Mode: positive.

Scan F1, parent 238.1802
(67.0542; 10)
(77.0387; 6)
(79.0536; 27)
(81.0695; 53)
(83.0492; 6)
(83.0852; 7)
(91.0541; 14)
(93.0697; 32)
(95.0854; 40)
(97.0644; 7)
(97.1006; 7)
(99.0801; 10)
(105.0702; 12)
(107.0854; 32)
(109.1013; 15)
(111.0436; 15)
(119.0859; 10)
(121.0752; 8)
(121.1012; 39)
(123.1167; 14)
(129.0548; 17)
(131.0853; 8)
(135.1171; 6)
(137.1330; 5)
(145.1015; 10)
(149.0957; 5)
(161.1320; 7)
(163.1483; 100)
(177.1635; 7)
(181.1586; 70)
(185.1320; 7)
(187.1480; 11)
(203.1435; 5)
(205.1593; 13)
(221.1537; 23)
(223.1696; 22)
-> Best ion formula, uncertain: C14H24NO2+. tR 442 s.
Annotated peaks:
- 221.1537 C14H21O2+ loss of NH3
- 203.1435 C14H19O+ loss of H2O + NH3
- 185.1320 C14H17+ loss of 2 H2O + NH3
- 181.1586 C12H21O+ loss of C2H3NO
- 177.1635 C13H21+ loss of CH3NO2
- 163.1483 C12H19+ loss of C2H5NO2
- 161.1320 C12H17+ loss of C2H7NO2
- 149.0957 C10H13O+ loss of C4H11NO
- 145.1015 C11H13+ loss of C3H11NO2
- 137.1330 C10H17+
- 135.1171 C10H15+
- 123.1167 C9H15+
- 121.1012 C9H13+
- 119.0859 C9H11+
- 111.0436 C6H7O2+
- 109.1013 C8H13+
- 107.0854 C8H11+
- 105.0702 C8H9+
- 99.0801 C6H11O+
- 97.1006 C7H13+
- 97.0644 C6H9O+
- 95.0854 C7H11+
- 93.0697 C7H9+
- 91.0541 C7H7+
- 83.0852 C6H11+
- 83.0492 C5H7O+
- 81.0695 C6H9+
- 79.0536 C6H7+
- 77.0387 C6H5+
- 67.0542 C5H7+

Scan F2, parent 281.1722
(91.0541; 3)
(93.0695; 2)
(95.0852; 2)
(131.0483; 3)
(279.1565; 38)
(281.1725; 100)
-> Ion C14H26NaO4+, likely [M+Na]+ of C14H26O4; structure open. tR 431 s.

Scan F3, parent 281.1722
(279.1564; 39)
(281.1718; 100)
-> Best ion formula, uncertain: C14H26NaO4+. tR 438 s.

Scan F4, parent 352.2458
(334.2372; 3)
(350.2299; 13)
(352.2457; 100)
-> Best ion formula, uncertain: C18H35NNaO4+. tR 452 s.

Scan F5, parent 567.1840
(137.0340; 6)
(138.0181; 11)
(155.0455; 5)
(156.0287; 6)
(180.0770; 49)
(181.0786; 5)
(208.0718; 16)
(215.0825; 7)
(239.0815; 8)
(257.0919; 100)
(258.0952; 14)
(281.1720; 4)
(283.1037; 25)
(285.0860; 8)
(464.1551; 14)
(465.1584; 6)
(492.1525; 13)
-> Best ion formula, uncertain: C26H27N6O9+. tR 440 s.
Annotated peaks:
- 464.1551 C23H22N5O6+
- 285.0860 C15H13N2O4+
- 283.1037 C11H15N4O5+
- 257.0919 C14H13N2O3+
- 239.0815 C14H11N2O2+
- 208.0718 C9H10N3O3+
- 180.0770 C8H10N3O2+
- 156.0287 C6H6NO4+
- 155.0455 C6H7N2O3+
- 138.0181 C6H4NO3+
- 137.0340 C6H5N2O2+

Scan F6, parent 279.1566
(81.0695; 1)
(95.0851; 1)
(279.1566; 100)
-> Best ion formula, uncertain: C14H24NaO4+. A better scan would help confirm this. tR 447 s.
Annotated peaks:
- 279.1566 C14H24NaO4+ precursor
- 95.0851 C7H11+
- 81.0695 C6H9+

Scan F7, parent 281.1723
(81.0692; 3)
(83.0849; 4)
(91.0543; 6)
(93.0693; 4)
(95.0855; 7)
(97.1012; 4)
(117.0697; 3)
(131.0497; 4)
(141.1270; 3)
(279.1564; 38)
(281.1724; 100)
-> Ion C14H26NaO4+, likely [M+Na]+ of C14H26O4; structure open. tR 430 s.

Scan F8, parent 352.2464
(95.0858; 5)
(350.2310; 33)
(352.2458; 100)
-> Best ion formula, uncertain: C18H35NNaO4+. A better scan would help confirm this. tR 450 s.

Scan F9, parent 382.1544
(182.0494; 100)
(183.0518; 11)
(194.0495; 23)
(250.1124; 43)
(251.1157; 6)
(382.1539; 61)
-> Likely CSc1nc(NCC=C(C)C)c2ncn(C3OC(CO)C(O)C3O)c2n1 (C16H23N5O4S, [M+H]+). Likely class: Purine nucleosides. tR 453 s.
Structure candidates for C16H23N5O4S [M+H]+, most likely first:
- 77% CSc1nc(NCC=C(C)C)c2ncn(C3OC(CO)C(O)C3O)c2n1
- 23% something else
Annotated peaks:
- 382.1539 C16H24N5O4S+ precursor
- 250.1124 C11H16N5S+
- 194.0495 C7H8N5S+
- 182.0494 C6H8N5S+

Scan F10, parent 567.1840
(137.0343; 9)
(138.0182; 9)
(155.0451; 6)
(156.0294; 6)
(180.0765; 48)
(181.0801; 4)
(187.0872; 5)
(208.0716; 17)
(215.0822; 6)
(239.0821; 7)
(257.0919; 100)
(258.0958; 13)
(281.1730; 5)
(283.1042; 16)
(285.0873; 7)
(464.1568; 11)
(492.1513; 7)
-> Best ion formula, uncertain: C26H27N6O9+. tR 442 s.
Annotated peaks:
- 492.1513 C24H22N5O7+ loss of C2H5NO2
- 283.1042 C13H17NO6+•
- 257.0919 C14H13N2O3+
- 208.0716 C9H10N3O3+
- 180.0765 C8H10N3O2+
- 155.0451 C6H7N2O3+
- 138.0182 C6H4NO3+
- 137.0343 C6H5N2O2+

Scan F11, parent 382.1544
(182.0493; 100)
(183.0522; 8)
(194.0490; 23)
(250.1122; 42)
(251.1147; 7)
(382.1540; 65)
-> Likely CSc1nc(NCC=C(C)C)c2ncn(C3OC(CO)C(O)C3O)c2n1 (C16H23N5O4S, [M+H]+). Likely class: Purine nucleosides. tR 451 s.
Structure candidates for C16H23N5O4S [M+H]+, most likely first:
- 77% CSc1nc(NCC=C(C)C)c2ncn(C3OC(CO)C(O)C3O)c2n1
- 23% something else
Annotated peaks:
- 382.1540 C16H24N5O4S+ precursor
- 250.1122 C11H16N5S+
- 194.0490 C7H8N5S+
- 182.0493 C6H8N5S+

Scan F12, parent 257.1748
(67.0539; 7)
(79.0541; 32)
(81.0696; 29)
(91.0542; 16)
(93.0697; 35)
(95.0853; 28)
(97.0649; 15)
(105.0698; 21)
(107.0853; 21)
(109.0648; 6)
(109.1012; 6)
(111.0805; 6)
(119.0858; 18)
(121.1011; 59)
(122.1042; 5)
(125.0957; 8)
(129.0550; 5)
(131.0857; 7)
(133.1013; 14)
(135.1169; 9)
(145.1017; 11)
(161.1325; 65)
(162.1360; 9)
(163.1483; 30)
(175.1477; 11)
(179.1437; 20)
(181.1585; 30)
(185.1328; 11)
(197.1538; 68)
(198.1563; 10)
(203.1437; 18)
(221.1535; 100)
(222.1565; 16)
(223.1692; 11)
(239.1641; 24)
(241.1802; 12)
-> Ion C14H25O4+, likely [M+H]+ of C14H24O4; structure open. tR 445 s.
Annotated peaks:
- 239.1641 C14H23O3+ loss of H2O
- 221.1535 C14H21O2+ loss of 2 H2O
- 197.1538 C12H21O2+ loss of C2H4O2
- 185.1328 C14H17+ loss of H8O4
- 181.1585 C12H21O+ loss of C2H4O3
- 175.1477 C13H19+ loss of CH6O4
- 163.1483 C12H19+ loss of C2H6O4
- 161.1325 C12H17+ loss of C2H8O4
- 145.1017 C11H13+
- 135.1169 C10H15+
- 133.1013 C10H13+
- 131.0857 C10H11+
- 129.0550 C6H9O3+
- 125.0957 C8H13O+
- 121.1011 C9H13+
- 119.0858 C9H11+
- 111.0805 C7H11O+
- 109.1012 C8H13+
- 109.0648 C7H9O+
- 107.0853 C8H11+
- 105.0698 C8H9+
- 97.0649 C6H9O+
- 95.0853 C7H11+
- 93.0697 C7H9+
- 91.0542 C7H7+
- 81.0696 C6H9+
- 79.0541 C6H7+
- 67.0539 C5H7+

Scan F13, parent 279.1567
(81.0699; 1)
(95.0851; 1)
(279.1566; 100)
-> Best ion formula, uncertain: C14H24NaO4+. A better scan would help confirm this. tR 444 s.
Annotated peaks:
- 279.1566 C14H24NaO4+ precursor
- 95.0851 C7H11+
- 81.0699 C6H9+

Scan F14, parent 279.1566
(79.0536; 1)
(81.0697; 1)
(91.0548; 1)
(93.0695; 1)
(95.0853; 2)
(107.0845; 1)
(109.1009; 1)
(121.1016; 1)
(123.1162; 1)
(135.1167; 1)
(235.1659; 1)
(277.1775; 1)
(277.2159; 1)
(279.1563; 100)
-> Ion C14H24NaO4+, likely [M+Na]+ of C14H24O4; structure open. tR 451 s.
Annotated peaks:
- 279.1563 C14H24NaO4+ precursor
- 235.1659 C13H24NaO2+ loss of CO2
- 135.1167 C10H15+
- 123.1162 C9H15+
- 121.1016 C9H13+
- 109.1009 C8H13+
- 107.0845 C8H11+
- 95.0853 C7H11+
- 93.0695 C7H9+
- 91.0548 C7H7+
- 81.0697 C6H9+
- 79.0536 C6H7+

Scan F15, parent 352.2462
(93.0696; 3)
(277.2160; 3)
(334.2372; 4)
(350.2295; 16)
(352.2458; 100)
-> Best ion formula, uncertain: C18H35NNaO4+. A better scan would help confirm this. tR 451 s.

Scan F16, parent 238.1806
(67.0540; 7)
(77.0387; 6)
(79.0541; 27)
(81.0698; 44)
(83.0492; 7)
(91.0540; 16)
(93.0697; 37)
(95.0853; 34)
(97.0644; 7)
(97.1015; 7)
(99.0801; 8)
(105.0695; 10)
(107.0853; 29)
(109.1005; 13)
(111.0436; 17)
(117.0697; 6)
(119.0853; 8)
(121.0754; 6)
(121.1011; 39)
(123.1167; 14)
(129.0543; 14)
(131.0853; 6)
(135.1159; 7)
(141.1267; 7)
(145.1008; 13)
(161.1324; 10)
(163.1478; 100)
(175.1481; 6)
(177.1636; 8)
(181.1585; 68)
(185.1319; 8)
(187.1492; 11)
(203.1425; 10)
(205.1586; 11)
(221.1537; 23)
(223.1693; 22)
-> Best ion formula, uncertain: C14H24NO2+. tR 441 s.
Annotated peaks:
- 221.1537 C14H21O2+ loss of NH3
- 203.1425 C14H19O+ loss of H2O + NH3
- 185.1319 C14H17+ loss of 2 H2O + NH3
- 181.1585 C12H21O+ loss of C2H3NO
- 177.1636 C13H21+ loss of CH3NO2
- 175.1481 C13H19+ loss of CH5NO2
- 163.1478 C12H19+ loss of C2H5NO2
- 161.1324 C12H17+ loss of C2H7NO2
- 145.1008 C11H13+ loss of C3H11NO2
- 141.1267 C9H17O+ loss of C5H7NO
- 135.1159 C10H15+
- 123.1167 C9H15+
- 121.1011 C9H13+
- 119.0853 C9H11+
- 117.0697 C9H9+
- 111.0436 C6H7O2+
- 109.1005 C8H13+
- 107.0853 C8H11+
- 105.0695 C8H9+
- 99.0801 C6H11O+
- 97.1015 C7H13+
- 97.0644 C6H9O+
- 95.0853 C7H11+
- 93.0697 C7H9+
- 91.0540 C7H7+
- 83.0492 C5H7O+
- 81.0698 C6H9+
- 79.0541 C6H7+
- 77.0387 C6H5+
- 67.0540 C5H7+

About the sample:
Mass spectrometer: impact II
Run details: run type: blank; method: positive mode, impact II
Title: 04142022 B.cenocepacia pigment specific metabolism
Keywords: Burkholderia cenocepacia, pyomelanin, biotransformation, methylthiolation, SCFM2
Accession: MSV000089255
